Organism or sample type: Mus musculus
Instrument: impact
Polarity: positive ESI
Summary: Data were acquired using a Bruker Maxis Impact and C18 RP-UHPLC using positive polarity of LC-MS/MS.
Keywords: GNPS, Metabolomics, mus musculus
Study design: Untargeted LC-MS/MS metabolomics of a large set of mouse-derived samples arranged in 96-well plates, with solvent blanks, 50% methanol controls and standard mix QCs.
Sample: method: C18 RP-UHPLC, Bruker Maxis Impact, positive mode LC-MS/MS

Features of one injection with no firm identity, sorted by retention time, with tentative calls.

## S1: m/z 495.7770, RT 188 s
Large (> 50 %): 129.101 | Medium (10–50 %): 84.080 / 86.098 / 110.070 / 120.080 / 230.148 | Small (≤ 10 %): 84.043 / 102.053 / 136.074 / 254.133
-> Fragments with one fitting formula: 84.080 C5H10N+.

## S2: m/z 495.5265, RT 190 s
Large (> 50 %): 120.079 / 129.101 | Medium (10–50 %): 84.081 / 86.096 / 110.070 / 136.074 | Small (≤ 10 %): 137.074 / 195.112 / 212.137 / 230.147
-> Fragments with one fitting formula: 86.096 C5H12N+, 84.081 C5H10N+.

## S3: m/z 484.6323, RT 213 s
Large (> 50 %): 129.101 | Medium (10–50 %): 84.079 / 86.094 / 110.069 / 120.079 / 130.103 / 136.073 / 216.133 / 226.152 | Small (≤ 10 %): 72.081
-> Fragments with one fitting formula: 72.081 C4H10N+.

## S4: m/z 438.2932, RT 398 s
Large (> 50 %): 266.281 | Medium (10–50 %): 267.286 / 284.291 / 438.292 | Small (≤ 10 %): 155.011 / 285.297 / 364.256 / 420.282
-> Candidate ion formulas, none certain: C23H40N3O5+ 0.09.

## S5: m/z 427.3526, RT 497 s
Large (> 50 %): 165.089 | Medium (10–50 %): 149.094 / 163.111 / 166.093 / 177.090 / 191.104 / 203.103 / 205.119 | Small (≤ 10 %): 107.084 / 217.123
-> Candidate ion formulas, none certain: C24H47N2O4+ 0.80. The first would be C24H46N2O4 as [M+H]+. If C24H47N2O4+: assigned ions: 217.123 C14H17O2+, 205.119 C8H17N2O4+, 191.104 C12H15O2+, 177.090 C11H13O2+, 165.089 C10H13O2+, 163.111 C11H15O+, 149.094 C10H13O+, 107.084 C8H11+.
